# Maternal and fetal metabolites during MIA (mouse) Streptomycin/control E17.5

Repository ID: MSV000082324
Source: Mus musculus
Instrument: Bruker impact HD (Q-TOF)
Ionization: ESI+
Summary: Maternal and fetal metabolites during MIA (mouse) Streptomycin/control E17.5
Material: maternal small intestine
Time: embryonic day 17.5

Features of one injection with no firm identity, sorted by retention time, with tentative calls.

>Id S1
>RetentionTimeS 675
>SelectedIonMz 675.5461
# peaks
184.0756, 999 = C12H10NO+; 675.5419, 405 = C37H76N2O6P+ (precursor); 185.0765, 93; 124.9993, 62; 184.0414, 39; 535.5318, 26;
322.8506, 22; 455.0869, 21
Annotation: Composition C37H76N2O6P+; not identified further.

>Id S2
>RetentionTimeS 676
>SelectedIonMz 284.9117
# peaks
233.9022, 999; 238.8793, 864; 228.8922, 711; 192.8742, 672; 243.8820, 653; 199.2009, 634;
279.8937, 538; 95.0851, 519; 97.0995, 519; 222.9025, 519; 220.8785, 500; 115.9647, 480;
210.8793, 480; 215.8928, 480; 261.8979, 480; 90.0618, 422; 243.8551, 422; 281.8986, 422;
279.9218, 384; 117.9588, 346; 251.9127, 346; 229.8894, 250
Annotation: Reads as inorganic or metal-containing ion.

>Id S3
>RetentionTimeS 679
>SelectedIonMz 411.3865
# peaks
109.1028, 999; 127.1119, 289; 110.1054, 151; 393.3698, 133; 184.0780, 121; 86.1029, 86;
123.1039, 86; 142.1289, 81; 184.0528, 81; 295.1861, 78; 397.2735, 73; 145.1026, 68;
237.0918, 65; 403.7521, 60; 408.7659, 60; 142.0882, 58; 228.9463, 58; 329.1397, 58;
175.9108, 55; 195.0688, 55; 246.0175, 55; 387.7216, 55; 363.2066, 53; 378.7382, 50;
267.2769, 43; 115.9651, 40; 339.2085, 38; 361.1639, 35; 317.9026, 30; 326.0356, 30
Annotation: Best ion formula, uncertain: C26H51O3+. A better scan would help confirm this. Some main peaks are unassigned, so the spectrum may be mixed.

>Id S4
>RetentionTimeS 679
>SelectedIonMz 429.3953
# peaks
109.1004, 999 = C8H13+; 127.1125, 263 = C8H15O+; 393.3775, 258; 411.3862, 134; 427.2969, 133; 110.1054, 129;
427.3524, 76; 267.2682, 73 = C18H35O+ (loss of C8H18O3); 200.0220, 50; 110.0519, 36; 251.0441, 34; 77.0485, 33;
107.0889, 32; 264.2577, 31; 393.2703, 29; 249.0345, 28; 128.1030, 27; 231.9184, 27;
394.3846, 26; 419.2560, 26; 99.1066, 24; 194.9960, 24; 267.1006, 24; 392.8964, 23;
223.1473, 22; 341.3040, 22; 385.7202, 22; 393.7273, 21; 184.0773, 20; 263.0566, 20;
376.8268, 20; 385.1582, 20; 406.7505, 20; 408.7531, 20; 413.2088, 20
Annotation: Best ion formula, uncertain: C26H53O4+. Another ion of the same compound would help confirm this.

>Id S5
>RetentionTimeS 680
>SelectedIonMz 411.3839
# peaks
109.1008, 999 = C8H13+; 127.1115, 288 = C8H15O+; 393.3720, 159 = C26H49O2+ (loss of H2O); 110.1030, 156; 405.7655, 90; 213.0883, 79;
285.2775, 79; 265.2699, 71; 269.0468, 69; 336.8221, 69; 124.9970, 66; 331.2230, 66;
109.0768, 58; 125.1359, 58; 184.0647, 58; 301.1389, 58; 326.9972, 58; 118.9190, 55;
193.8738, 53; 267.2825, 53; 322.0646, 48; 128.1133, 45; 264.2767, 45; 318.6583, 45;
409.1136, 42; 375.7874, 40
Annotation: C26H51O3+; most likely C26H50O3 as [M+H]+. No structure assigned.

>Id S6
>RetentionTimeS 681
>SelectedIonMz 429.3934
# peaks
109.1016, 999 = C8H13+; 427.3041, 411; 127.1123, 322 = C8H15O+; 393.3755, 200; 110.1045, 127; 167.0318, 69;
395.3982, 69; 292.1083, 65; 301.0268, 63; 279.0922, 62; 171.0148, 56; 338.1631, 55;
311.0666, 51; 133.0917, 49; 185.0767, 49; 149.1377, 46; 409.2659, 46; 234.0524, 44;
427.8116, 44; 338.7727, 42; 405.0096, 40; 411.4161, 40; 368.8242, 39; 189.0092, 37;
394.3684, 37; 79.0501, 33; 125.0010, 33; 345.7381, 33; 363.8087, 33; 393.3077, 33;
197.0116, 32; 390.8281, 32; 412.3705, 32; 208.9119, 30; 238.9078, 30; 411.3453, 30
Annotation: Best ion formula, uncertain: C26H53O4+.

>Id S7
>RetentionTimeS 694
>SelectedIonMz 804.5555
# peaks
184.0738, 999 = C5H15NO4P+; 804.5529, 716 = C46H79NO8P+ (precursor); 621.4868, 267; 745.4767, 177; 802.5636, 70; 599.5021, 69 = C39H67O4+;
146.9821, 69; 124.9987, 61; 801.6683, 59; 184.0450, 57; 185.0850, 54; 622.4853, 53 = C40H64NO4+ (loss of C6H15O4P);
746.4855, 53; 337.2737, 52 = C21H37O3+; 621.4368, 49; 802.6676, 47; 600.5096, 45 = C35H71NO4P+; 802.6226, 37;
745.5513, 37; 361.2691, 35; 441.2651, 31; 665.4279, 30; 189.9842, 27; 783.0037, 27;
490.2576, 26; 599.4404, 26; 801.5955, 26; 210.9442, 24; 478.3348, 24; 665.6212, 24;
789.5192, 23; 801.4828, 23; 85.0998, 22; 239.2426, 22; 622.7906, 22; 747.4811, 22
Annotation: Likely the lipid PC 38:7 (C46H78NO8P, [M+H]+).

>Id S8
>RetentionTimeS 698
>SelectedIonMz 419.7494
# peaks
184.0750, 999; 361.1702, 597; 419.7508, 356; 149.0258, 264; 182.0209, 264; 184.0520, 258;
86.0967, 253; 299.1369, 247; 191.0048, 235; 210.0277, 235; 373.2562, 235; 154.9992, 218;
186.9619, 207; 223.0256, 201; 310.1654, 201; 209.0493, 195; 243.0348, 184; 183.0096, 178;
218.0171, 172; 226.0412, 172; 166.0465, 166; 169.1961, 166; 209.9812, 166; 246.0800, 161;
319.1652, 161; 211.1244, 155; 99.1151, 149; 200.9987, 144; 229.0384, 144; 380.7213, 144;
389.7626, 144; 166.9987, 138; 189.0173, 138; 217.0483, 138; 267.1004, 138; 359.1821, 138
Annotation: Low-mass fragments fit 169.1961 C12H25+, 86.0967 C5H12N+.

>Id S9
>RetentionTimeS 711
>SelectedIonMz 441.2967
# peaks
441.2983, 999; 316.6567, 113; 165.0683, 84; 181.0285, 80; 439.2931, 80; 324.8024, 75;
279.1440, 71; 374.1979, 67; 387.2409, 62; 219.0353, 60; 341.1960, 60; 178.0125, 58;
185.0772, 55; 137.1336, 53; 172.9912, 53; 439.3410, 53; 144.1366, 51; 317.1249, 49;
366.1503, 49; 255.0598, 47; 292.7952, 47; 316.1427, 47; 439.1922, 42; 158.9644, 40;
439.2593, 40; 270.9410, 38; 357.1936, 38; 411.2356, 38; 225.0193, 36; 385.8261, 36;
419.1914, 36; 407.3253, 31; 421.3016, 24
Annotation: Best ion formula, uncertain: C26H42NaO4+. A better scan would help confirm this.

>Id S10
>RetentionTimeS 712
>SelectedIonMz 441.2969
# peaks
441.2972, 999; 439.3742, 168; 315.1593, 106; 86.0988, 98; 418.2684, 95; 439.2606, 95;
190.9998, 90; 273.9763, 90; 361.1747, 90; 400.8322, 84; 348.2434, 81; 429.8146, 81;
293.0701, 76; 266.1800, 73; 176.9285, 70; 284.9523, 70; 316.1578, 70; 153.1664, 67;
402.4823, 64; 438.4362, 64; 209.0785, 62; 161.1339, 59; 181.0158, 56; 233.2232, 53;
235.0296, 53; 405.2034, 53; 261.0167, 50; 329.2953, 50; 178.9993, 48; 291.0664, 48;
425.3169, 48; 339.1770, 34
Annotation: Best ion formula, uncertain: C26H42NaO4+. A better scan would help confirm this.

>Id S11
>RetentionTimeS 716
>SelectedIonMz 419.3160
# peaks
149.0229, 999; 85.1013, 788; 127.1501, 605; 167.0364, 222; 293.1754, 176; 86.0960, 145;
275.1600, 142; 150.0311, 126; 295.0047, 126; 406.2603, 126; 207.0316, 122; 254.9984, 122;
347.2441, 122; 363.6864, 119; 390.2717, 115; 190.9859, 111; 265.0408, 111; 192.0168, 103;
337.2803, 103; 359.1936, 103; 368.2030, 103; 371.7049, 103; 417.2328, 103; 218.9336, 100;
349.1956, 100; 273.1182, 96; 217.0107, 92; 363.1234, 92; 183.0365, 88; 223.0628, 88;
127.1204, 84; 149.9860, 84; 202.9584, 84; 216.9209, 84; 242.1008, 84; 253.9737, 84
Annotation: Low-mass fragments fit 86.0960 C5H12N+, 85.1013 C6H13+.

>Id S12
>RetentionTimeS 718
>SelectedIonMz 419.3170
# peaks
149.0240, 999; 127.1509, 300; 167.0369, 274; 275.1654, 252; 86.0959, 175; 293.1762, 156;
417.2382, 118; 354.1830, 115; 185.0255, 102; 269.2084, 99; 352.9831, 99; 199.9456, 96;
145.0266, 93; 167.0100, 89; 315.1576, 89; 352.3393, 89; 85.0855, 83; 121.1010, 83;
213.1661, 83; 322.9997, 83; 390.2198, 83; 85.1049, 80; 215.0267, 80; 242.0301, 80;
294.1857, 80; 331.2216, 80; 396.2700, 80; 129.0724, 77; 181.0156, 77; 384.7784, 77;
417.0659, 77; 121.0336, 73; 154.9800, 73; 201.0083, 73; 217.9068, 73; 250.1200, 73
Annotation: Low-mass fragments fit 121.1010 C9H13+, 86.0959 C5H12N+.

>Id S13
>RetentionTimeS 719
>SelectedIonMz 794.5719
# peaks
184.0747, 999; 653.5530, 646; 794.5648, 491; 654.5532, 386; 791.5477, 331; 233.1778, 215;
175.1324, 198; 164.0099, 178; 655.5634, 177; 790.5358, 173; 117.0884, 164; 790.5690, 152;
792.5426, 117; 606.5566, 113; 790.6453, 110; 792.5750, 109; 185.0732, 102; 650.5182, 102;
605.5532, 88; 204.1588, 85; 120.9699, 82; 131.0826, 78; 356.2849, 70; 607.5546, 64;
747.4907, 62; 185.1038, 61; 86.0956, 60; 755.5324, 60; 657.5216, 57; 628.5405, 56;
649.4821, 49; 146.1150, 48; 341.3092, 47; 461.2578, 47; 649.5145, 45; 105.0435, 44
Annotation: Composition C45H81NO8P+; not identified further.

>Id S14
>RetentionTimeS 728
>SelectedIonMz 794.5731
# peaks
184.0731, 999 = C5H15NO4P+; 653.5489, 671; 794.5663, 608 = C45H81NO8P+ (precursor); 654.5590, 374 = C39H77NO4P+ (loss of C6H4O4); 791.5519, 254; 655.5603, 236;
790.5383, 193; 164.0059, 188; 185.0786, 183; 606.5534, 155; 605.5458, 125; 145.1009, 117 = C11H13+;
792.5652, 112; 747.4852, 102; 792.4798, 101; 651.5403, 91; 341.3096, 89; 95.0863, 86 = C7H11+;
791.0124, 82; 782.5303, 81; 101.0726, 79; 115.0553, 77 = C9H7+; 117.0902, 77 = C6H13O2+; 650.5068, 73;
353.3007, 68; 356.3020, 68; 340.2013, 66; 171.1226, 64; 649.4954, 64 = C39H70O5P+ (loss of C6H11NO3); 782.5722, 64;
254.2511, 63; 132.0980, 61; 162.9379, 61; 579.2642, 58; 189.0723, 56; 506.2468, 56
Annotation: Best ion formula, uncertain: C45H81NO8P+. Class: Glycerophospholipids.

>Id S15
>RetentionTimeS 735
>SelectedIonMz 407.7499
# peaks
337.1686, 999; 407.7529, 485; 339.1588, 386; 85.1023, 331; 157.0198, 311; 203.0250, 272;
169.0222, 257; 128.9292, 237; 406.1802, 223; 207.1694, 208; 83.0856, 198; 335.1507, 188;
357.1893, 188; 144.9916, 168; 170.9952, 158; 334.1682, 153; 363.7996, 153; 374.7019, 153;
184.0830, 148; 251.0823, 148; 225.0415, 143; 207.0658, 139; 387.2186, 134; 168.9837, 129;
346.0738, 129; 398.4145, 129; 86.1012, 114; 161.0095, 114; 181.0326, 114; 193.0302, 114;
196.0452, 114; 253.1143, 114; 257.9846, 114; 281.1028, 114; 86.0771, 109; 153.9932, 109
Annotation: Low-mass fragments fit 83.0856 C6H11+.

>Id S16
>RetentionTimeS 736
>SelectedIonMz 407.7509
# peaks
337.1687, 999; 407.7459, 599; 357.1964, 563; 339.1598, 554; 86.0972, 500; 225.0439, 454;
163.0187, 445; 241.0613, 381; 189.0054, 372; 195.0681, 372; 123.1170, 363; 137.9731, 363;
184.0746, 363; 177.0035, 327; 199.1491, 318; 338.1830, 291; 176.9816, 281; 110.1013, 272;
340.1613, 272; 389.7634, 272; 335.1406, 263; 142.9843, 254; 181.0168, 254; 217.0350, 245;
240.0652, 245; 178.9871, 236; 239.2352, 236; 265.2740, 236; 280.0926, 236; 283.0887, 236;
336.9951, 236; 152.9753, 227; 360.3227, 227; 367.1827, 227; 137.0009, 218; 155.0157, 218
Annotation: Low-mass fragments fit 123.1170 C9H15+, 86.0972 C5H12N+.
